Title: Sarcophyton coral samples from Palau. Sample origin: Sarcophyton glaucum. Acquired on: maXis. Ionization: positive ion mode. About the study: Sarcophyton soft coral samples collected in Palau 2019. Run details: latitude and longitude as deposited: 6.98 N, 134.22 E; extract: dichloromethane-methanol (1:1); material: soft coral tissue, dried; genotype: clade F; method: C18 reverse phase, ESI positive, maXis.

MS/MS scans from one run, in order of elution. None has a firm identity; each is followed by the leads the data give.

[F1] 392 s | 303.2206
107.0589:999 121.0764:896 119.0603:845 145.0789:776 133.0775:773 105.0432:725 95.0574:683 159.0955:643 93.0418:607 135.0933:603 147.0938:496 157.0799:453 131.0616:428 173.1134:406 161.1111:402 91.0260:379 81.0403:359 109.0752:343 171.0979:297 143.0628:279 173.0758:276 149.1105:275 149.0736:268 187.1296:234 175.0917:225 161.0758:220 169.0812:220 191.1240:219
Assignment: Formula: undetermined. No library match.

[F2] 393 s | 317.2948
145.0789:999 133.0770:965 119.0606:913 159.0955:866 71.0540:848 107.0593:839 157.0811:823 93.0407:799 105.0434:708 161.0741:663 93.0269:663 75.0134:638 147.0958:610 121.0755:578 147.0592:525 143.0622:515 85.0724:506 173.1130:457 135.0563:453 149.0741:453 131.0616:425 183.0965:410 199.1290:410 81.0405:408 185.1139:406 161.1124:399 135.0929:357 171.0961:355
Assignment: By mass alone: 119.0606 C7H7N2+. Formula: undetermined. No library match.

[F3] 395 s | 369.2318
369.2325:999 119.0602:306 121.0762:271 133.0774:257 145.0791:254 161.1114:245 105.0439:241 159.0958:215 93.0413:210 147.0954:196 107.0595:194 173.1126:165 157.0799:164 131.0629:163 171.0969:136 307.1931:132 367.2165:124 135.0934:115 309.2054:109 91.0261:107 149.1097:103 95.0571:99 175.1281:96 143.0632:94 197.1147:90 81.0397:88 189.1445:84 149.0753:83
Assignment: By mass alone: 119.0602 C7H7N2+. Formula: undetermined. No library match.

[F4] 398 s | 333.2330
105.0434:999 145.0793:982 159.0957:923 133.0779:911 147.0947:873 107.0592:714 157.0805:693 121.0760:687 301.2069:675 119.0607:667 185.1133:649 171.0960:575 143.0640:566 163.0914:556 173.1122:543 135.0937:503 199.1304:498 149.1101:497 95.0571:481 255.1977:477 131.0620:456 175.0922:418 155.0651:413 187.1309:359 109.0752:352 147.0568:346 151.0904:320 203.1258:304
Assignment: Losses from the precursor: CH4O to 301.2069. By mass alone: 119.0607 C7H7N2+. Formula: undetermined. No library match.

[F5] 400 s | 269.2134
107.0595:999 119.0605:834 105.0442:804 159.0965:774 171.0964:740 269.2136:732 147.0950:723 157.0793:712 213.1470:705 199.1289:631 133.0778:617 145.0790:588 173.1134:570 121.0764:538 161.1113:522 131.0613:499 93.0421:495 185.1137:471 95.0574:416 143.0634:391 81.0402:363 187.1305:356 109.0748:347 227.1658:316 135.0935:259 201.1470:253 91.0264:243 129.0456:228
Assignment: Losses from the precursor: C3H6 to 227.1658. Formula: undetermined. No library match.

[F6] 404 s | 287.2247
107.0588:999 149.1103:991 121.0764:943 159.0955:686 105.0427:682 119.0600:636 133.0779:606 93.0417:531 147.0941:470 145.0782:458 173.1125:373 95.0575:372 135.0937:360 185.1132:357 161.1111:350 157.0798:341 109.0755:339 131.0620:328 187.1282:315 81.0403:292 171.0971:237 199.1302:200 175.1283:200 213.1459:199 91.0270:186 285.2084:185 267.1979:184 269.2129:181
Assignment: Losses from the precursor: H2O to 269.2129. Formula: undetermined. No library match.

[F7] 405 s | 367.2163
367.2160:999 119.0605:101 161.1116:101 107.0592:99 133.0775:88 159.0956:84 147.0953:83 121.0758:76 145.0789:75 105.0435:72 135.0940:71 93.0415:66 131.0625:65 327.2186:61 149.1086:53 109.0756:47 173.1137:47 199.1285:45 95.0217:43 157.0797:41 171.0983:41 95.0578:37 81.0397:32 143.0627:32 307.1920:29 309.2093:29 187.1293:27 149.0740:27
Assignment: By mass alone: 119.0605 C7H7N2+, 109.0756 C6H9N2+. Formula: undetermined. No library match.

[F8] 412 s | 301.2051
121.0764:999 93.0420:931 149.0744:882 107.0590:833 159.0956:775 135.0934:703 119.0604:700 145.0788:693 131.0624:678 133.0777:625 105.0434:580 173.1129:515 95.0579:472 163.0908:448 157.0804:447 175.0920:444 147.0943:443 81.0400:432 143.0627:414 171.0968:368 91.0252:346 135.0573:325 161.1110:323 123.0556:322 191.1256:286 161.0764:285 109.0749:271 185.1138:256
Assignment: Formula: undetermined. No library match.

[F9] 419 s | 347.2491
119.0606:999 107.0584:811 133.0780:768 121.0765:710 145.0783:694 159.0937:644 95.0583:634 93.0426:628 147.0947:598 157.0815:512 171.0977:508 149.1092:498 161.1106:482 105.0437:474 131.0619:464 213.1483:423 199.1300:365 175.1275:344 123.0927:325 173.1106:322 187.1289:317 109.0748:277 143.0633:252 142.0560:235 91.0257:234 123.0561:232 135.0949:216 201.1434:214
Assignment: By mass alone: 119.0606 C7H7N2+. Formula: undetermined. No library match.

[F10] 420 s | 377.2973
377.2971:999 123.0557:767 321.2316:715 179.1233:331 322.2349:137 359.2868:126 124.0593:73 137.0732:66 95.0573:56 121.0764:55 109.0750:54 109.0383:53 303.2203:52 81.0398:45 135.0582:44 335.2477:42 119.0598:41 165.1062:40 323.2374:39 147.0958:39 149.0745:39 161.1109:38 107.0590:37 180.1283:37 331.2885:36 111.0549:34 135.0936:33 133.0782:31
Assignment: Losses from the precursor: H2O to 359.2868. By mass alone: 123.0557 C6H7N2O+, 119.0598 C7H7N2+. Formula: undetermined. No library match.

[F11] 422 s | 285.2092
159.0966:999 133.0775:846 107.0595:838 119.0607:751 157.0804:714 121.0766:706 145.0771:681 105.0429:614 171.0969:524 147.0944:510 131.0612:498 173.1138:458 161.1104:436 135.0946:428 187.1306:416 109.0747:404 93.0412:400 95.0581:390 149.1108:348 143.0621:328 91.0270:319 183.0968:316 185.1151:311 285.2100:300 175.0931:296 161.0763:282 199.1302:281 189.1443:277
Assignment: By mass alone: 119.0607 C7H7N2+. Formula: undetermined. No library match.

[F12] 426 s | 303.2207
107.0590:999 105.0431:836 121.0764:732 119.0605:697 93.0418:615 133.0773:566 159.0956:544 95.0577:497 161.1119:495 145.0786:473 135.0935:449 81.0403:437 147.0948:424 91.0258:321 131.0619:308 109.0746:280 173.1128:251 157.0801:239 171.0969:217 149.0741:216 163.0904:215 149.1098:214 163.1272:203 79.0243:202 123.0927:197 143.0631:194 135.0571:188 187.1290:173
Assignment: Formula: undetermined. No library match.

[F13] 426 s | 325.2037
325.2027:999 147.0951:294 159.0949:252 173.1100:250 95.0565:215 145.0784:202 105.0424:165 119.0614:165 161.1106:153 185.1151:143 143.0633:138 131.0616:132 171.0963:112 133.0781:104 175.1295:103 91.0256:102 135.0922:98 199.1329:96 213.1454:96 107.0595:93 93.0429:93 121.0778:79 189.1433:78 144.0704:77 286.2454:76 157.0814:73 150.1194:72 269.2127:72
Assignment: By mass alone: 135.0922 C8H11N2+. Formula: undetermined. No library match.

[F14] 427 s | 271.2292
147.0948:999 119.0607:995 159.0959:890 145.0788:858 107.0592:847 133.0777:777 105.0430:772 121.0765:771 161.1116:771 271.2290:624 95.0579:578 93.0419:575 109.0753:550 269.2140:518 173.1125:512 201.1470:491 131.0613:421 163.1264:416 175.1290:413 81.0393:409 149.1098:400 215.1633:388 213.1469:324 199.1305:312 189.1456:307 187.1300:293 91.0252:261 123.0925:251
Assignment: Formula: undetermined. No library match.

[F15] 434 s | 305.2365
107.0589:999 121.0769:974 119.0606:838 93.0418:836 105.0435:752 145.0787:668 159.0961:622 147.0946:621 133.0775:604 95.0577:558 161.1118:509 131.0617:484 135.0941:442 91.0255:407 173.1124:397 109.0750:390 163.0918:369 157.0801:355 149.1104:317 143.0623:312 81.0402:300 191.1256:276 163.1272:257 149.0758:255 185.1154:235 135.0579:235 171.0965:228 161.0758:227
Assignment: Formula: undetermined. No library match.

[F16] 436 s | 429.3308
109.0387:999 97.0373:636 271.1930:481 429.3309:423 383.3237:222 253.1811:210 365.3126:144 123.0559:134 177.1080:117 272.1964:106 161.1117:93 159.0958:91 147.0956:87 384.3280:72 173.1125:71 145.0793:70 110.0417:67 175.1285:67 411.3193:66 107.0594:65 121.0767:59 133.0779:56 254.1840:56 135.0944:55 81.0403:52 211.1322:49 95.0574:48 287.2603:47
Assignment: Losses from the precursor: CH2O2 to 383.3237. By mass alone: 123.0559 C6H7N2O+. Formula: undetermined. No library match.

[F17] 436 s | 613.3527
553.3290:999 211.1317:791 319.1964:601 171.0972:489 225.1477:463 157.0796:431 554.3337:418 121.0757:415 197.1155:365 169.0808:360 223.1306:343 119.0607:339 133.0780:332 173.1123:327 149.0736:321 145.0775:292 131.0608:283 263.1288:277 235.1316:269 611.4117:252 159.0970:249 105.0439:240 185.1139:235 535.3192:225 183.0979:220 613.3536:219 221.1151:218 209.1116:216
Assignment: Losses from the precursor: C2H4O2 to 553.3290. By mass alone: 131.0608 C8H7N2+, 119.0607 C7H7N2+. Formula: undetermined. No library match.

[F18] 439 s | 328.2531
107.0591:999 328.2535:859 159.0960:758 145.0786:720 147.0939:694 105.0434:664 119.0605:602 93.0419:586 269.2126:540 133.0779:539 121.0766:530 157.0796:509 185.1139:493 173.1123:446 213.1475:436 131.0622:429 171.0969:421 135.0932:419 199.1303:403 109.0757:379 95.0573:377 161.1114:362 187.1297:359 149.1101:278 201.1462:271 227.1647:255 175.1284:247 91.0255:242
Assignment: By mass alone: 119.0605 C7H7N2+, 109.0757 C6H9N2+. Formula: undetermined. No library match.

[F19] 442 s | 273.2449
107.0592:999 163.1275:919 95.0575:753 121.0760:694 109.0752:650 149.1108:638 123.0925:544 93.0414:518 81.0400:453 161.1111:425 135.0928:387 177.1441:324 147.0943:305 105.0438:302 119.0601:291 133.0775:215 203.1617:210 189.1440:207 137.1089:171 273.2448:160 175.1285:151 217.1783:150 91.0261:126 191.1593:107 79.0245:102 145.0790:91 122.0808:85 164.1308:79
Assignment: Formula: undetermined. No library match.
